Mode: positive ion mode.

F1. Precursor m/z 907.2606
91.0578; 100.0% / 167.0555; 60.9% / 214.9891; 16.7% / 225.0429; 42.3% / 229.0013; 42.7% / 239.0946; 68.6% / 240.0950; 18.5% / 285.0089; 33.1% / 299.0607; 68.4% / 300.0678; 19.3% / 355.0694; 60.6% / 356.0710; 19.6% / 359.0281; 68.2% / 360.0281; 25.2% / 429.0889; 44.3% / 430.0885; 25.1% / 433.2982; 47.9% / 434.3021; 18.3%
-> Reads as siloxane background ion. Retention time: 6.7 min.

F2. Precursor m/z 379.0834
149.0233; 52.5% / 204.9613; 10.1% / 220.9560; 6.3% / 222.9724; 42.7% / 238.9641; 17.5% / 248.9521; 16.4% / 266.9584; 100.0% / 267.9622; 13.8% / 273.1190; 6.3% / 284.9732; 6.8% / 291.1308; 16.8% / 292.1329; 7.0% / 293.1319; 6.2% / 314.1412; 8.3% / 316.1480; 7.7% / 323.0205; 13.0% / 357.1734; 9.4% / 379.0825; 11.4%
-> Precursor loses C4H8 to 323.0205. Retention time: 5.4 min.

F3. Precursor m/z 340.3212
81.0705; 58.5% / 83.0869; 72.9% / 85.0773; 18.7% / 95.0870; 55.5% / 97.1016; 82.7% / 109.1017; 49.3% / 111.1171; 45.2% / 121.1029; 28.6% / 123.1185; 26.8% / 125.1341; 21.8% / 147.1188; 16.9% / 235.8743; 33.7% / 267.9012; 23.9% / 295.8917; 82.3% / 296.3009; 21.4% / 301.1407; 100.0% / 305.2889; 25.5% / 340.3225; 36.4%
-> Ion formula probably C21H42NO2+. Possibly formed in the source. Retention time: 5.6 min.

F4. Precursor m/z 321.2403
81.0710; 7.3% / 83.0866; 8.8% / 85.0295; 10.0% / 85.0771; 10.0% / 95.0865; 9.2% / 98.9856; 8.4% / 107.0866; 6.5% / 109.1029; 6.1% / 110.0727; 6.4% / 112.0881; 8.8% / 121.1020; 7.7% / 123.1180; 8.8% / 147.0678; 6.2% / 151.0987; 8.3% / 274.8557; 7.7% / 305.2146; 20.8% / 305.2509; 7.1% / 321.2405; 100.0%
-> Ion formula probably C18H34NaO3+. Another ion of the same compound would help confirm this. Retention time: 6.1 min.

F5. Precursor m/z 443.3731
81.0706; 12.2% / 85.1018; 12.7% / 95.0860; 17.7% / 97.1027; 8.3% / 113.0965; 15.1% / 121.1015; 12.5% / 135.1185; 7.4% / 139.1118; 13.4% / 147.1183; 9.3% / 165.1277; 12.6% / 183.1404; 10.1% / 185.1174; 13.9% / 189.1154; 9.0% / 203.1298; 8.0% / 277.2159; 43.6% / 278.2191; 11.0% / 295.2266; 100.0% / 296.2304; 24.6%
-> Small ions: 165.1277 C11H17O+, 139.1118 C9H15O+, 121.1015 C9H13+, 113.0965 C7H13O+, 95.0860 C7H11+, 85.1018 C6H13+, 81.0706 C6H9+. Formula candidates: C26H51O5+ (score 0.20, explains 38%). Retention time: 5.7 min.

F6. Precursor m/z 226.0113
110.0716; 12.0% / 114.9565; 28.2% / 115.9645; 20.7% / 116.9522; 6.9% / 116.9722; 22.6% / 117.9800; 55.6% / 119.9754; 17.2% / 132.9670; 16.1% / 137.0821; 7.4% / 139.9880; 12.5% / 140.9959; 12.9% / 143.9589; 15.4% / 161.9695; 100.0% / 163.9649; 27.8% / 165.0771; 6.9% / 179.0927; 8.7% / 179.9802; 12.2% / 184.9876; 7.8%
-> Reads as inorganic or metal-containing ion. Retention time: 6.3 min.

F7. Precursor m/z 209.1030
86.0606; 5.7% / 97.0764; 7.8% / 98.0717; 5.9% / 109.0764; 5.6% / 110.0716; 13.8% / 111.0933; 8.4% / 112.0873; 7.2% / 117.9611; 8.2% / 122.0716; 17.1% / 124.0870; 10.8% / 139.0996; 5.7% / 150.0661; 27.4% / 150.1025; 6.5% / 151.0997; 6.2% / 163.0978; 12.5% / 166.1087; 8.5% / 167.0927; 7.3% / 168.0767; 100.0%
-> Ion formula probably C9H13N4O2+. Retention time: 6.4 min.
Annotated peaks: m/z 168.0767 C7H10N3O2+ | m/z 167.0927 C7H11N4O+ | m/z 163.0978 C8H11N4+ | m/z 150.1025 C8H12N3+ | m/z 150.0661 C7H8N3O+ | m/z 124.0870 C6H10N3+ | m/z 122.0716 C6H8N3+ | m/z 112.0873 C5H10N3+ | m/z 110.0716 C5H8N3+ | m/z 109.0764 C6H9N2+ | m/z 98.0717 C4H8N3+ | m/z 97.0764 C5H9N2+ | m/z 86.0606 C4H8NO+

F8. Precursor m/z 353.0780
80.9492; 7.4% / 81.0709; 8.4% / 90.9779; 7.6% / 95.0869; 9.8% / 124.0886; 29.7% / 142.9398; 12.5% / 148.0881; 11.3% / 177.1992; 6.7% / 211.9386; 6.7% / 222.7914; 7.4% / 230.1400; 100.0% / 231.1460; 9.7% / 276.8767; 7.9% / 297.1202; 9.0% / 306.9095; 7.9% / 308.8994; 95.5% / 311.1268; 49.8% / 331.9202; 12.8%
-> Ion formula probably C18H18KO5+. Another ion of the same compound would help confirm this. Much of the strong signal is not assigned to this ion. Retention time: 5.1 min.

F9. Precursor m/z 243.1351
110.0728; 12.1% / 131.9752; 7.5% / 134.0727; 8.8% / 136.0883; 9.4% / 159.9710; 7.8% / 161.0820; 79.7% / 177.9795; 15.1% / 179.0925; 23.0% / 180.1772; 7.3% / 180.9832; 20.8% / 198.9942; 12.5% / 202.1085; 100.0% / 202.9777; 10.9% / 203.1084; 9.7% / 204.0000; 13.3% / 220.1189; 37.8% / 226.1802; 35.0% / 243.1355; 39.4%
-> Composition C12H15N6+; not identified further. Another ion of the same compound would help confirm this. Retention time: 6.0 min.

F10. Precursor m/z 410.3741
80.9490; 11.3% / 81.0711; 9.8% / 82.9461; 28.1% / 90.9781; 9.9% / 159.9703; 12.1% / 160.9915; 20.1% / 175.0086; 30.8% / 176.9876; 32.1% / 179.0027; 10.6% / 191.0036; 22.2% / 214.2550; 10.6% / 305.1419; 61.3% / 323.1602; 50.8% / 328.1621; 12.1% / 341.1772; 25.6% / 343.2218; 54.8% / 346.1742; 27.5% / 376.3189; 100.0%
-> No annotation. Retention time: 5.6 min.

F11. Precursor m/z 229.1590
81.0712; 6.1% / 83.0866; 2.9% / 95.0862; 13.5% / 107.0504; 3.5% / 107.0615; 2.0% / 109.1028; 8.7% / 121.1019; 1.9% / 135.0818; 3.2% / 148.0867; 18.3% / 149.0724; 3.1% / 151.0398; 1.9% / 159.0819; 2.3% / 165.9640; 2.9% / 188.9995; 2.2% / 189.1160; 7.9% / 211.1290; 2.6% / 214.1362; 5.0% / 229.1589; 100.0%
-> Ion formula probably C16H21O+. Possibly formed in the source. Retention time: 5.2 min.

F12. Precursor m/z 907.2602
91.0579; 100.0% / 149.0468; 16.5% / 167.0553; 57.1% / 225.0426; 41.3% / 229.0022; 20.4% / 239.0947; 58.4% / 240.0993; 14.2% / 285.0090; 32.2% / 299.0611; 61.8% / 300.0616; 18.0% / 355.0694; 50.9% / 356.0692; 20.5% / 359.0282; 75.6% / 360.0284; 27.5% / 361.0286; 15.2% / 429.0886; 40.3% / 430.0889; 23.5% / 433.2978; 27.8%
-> Reads as siloxane background ion. Retention time: 6.2 min.

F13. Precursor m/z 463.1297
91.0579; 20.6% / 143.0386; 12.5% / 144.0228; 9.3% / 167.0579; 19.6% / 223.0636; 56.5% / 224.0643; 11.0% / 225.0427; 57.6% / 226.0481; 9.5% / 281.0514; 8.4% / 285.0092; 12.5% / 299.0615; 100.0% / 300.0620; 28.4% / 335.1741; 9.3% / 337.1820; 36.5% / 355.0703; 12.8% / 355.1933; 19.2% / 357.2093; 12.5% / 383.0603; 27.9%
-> Ion formula probably C23H22F3N2O3S+. Retention time: 5.6 min.
Annotated peaks: m/z 383.0603 C21H12F3NOS+• | m/z 299.0615 C16H13NO3S+• | m/z 91.0579 C4H11S+

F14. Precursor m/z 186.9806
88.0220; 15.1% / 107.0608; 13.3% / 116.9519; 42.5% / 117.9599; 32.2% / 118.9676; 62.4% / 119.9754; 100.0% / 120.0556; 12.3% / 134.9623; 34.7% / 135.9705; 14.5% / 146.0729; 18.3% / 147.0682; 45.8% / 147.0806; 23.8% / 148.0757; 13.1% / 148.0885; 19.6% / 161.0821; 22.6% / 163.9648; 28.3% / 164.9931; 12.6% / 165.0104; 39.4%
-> Reads as inorganic or metal-containing ion. This scan alone may not settle the call. Retention time: 5.9 min.

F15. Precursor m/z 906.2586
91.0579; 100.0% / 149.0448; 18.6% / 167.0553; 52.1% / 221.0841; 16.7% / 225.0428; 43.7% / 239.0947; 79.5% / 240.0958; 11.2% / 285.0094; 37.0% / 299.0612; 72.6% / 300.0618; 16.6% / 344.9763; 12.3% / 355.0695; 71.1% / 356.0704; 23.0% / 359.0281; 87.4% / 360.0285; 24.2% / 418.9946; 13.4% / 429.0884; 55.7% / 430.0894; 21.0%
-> Reads as siloxane background ion. Retention time: 6.0 min.

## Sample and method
Organism: Homo sapiens
Acquired on: Q Exactive
Preparation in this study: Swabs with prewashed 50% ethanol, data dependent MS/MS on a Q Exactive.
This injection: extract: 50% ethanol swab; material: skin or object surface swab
Study: MS Group 4 Person 4.1 through 4.4
MassIVE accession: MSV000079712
